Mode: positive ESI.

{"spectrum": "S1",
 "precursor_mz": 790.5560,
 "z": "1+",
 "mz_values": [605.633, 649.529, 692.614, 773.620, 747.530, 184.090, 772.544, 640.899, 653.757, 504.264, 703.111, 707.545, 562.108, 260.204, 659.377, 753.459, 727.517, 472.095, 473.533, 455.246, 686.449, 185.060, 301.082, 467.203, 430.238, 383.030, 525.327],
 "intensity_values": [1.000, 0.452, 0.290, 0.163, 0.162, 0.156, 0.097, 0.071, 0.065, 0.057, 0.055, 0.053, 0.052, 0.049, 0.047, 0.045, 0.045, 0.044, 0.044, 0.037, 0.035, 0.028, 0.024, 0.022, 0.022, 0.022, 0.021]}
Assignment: Best ion formula, uncertain: C42H81NO10P+. Some main peaks are unassigned, so the spectrum may be mixed. Retention time: 184 s.

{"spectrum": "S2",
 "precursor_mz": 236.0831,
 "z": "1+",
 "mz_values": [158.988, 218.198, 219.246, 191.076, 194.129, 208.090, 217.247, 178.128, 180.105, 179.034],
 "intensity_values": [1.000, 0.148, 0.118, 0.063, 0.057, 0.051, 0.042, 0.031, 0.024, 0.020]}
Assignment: Best ion formula, uncertain: C13H15ClNO+. This ion alone may not settle the call. Some main peaks are unassigned, so the spectrum may be mixed. Retention time: 266 s.

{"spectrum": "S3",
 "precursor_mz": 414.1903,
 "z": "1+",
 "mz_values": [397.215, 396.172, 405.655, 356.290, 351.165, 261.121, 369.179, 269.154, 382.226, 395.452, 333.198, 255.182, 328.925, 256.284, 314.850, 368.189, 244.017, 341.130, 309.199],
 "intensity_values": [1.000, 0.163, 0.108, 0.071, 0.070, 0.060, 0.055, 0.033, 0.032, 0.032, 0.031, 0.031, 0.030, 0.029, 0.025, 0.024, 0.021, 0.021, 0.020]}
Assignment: Best ion formula, uncertain: C21H30ClN3NaO2+. This ion alone may not settle the call. Some main peaks are unassigned, so the spectrum may be mixed. Retention time: 273 s.

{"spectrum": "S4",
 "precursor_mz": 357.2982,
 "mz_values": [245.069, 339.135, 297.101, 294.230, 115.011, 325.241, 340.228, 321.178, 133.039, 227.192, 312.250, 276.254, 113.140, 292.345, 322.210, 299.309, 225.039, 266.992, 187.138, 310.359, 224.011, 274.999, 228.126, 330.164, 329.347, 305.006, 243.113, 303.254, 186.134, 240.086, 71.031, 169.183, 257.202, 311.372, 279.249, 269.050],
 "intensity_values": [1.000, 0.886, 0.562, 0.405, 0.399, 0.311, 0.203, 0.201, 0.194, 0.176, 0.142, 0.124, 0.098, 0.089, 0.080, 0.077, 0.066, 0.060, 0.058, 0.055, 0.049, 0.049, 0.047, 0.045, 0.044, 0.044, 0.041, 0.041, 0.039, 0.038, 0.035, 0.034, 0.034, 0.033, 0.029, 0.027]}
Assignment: Best ion formula, uncertain: C21H41O4+. A better scan would help confirm this. Some main peaks are unassigned, so the spectrum may be mixed. Retention time: 289 s.

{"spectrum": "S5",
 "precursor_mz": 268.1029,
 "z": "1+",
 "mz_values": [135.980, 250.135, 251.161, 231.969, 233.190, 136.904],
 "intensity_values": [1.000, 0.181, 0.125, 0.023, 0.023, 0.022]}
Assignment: Formula: undetermined. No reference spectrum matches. Retention time: 295 s.

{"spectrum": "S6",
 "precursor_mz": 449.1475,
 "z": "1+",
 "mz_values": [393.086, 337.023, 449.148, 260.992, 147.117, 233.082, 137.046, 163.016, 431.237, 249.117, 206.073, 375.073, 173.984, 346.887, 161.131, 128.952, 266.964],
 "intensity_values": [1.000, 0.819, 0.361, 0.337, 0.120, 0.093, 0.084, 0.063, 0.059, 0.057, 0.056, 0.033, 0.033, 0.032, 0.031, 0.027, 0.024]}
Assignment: Losses from the precursor: C4H8 to 393.086. By mass alone: 147.117 C11H15+. Tentative formulas, best first: C20H25N4O6S+ (score 0.33, explains 82%). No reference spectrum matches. Retention time: 323 s.

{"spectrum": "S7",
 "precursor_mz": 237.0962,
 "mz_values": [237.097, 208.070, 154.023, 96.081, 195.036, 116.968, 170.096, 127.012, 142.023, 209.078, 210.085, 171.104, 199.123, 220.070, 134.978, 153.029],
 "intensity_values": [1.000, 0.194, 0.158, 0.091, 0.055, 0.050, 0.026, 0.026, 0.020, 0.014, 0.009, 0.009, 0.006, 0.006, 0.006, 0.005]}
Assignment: Formula: undetermined. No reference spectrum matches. Retention time: 329 s.

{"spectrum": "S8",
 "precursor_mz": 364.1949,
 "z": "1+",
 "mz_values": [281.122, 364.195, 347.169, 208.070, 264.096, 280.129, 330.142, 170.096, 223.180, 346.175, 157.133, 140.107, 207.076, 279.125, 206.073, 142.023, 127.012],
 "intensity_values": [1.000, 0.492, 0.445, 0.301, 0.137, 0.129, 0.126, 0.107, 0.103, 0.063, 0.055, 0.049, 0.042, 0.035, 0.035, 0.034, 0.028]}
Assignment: Losses from the precursor: NH3 to 347.169. By mass alone: 170.096 C12H12N+. Formula: undetermined. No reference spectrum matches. Retention time: 337 s.

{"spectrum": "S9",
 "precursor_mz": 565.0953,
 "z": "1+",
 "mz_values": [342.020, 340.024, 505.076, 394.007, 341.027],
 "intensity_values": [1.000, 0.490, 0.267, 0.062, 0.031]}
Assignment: Losses from the precursor: C2H4O2 to 505.076. Formula: undetermined. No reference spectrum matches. Retention time: 354 s.

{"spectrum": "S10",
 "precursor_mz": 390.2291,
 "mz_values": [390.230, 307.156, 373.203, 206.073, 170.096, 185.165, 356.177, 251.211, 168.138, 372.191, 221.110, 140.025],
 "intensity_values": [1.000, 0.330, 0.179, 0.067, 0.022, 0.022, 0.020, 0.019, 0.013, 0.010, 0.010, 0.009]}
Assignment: Losses from the precursor: NH3 to 373.203. Tentative formulas, best first: C22H33ClN3O+ (score 0.61, explains 89%); C21H33N3O2P+ (score 0.23, explains 85%). Top candidate: [M+H]+ of C22H32ClN3O. Assuming C22H33ClN3O+: fragments: 373.203 C22H30ClN2O+, 307.156 C17H24ClN2O+, 251.211 C15H27N2O+, 206.073 C12H13ClN+, 185.165 C10H21N2O+, 170.096 C12H12N+. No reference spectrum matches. Retention time: 398 s.

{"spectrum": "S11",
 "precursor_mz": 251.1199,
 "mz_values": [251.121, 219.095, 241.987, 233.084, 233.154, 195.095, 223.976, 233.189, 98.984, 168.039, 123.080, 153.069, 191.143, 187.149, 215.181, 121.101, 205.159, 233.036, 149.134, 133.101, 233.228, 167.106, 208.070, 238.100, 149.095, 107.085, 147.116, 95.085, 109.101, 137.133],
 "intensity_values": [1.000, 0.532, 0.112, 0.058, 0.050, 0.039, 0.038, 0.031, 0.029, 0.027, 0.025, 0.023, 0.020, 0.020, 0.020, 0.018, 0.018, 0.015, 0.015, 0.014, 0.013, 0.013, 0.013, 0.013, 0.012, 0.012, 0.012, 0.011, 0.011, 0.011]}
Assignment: Losses from the precursor: CH4O to 219.095. Tentative formulas, best first: C13H19N2OS+ (score 0.15, explains 42%). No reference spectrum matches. Retention time: 407 s.

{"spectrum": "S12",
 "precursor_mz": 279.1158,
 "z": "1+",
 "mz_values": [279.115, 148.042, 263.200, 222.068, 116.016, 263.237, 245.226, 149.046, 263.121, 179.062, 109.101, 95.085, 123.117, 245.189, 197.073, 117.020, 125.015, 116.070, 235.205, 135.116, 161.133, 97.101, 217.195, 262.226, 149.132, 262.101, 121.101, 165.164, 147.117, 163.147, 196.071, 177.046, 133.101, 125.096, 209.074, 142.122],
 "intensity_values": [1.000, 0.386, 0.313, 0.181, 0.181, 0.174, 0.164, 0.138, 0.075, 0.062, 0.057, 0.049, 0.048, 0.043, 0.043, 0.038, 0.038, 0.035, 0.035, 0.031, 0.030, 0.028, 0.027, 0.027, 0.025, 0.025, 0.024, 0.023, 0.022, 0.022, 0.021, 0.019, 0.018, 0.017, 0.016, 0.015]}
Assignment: By mass alone: 163.147 C12H19+, 161.133 C12H17+, 149.132 C11H17+, 147.117 C11H15+, 135.116 C10H15+, 123.117 C9H15+, 121.101 C9H13+, 116.070 C5H10NO2+, 109.101 C8H13+, 97.101 C7H13+, 95.085 C7H11+. Formula: undetermined. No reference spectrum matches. Retention time: 472 s.

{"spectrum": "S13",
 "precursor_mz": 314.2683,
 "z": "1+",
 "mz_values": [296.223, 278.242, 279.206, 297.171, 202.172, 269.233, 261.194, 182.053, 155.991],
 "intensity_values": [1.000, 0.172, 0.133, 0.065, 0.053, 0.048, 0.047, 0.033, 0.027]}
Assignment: Composition C18H36NO3+; not identified further. A better scan would help confirm this. Some main peaks are unassigned, so the spectrum may be mixed. Retention time: 506 s.

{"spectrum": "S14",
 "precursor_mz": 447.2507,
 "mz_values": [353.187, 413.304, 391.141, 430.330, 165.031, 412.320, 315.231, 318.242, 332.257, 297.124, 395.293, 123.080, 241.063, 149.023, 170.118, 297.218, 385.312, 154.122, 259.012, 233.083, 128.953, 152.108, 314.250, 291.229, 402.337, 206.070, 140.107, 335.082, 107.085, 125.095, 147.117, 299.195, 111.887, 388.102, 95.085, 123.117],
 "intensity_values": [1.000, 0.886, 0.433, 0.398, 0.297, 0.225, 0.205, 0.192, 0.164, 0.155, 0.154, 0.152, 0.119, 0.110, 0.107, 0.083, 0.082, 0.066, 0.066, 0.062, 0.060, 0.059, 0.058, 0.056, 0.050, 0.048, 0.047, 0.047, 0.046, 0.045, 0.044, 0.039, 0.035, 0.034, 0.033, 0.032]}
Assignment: By mass alone: 170.118 C9H16NO2+, 152.108 C9H14NO+. Formula: undetermined. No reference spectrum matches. Retention time: 569 s.

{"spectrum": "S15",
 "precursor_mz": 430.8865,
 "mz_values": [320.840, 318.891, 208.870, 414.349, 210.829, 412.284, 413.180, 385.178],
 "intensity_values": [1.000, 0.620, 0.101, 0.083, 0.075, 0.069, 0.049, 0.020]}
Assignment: Likely inorganic or metal-containing ion. (p = 0.80). Retention time: 620 s.

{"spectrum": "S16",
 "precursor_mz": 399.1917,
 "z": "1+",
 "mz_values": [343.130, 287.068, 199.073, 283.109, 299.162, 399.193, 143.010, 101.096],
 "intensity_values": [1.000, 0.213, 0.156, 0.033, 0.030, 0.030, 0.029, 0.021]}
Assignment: Losses from the precursor: C4H8 to 343.130. Tentative formulas, best first: C20H32O6P+ (score 0.57, explains 100%). Top candidate: [M+H]+ of C20H31O6P. Assuming C20H32O6P+: assigned ions: 343.130 C16H24O6P+, 287.068 C12H16O6P+, 199.073 C6H16O5P+. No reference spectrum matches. Retention time: 674 s.

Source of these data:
Species: Mus musculus
Instrument: LTQ Orbitrap Velos
Study design: Lipidomics of C57BL/6J mouse cortex after infection with wild-type West Nile virus, an E218A mutant, or mock inoculation with PBS. Samples were collected at 1, 2, 4 and 6 days after infection with 5 mice per group.
Treatment: West Nile virus E218A mutant
Strain: C57BL/6J
Method: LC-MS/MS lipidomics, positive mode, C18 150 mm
Material: brain cortex
Extract: MPLEx chloroform/methanol, lipid phase
Time: 2 days
Study: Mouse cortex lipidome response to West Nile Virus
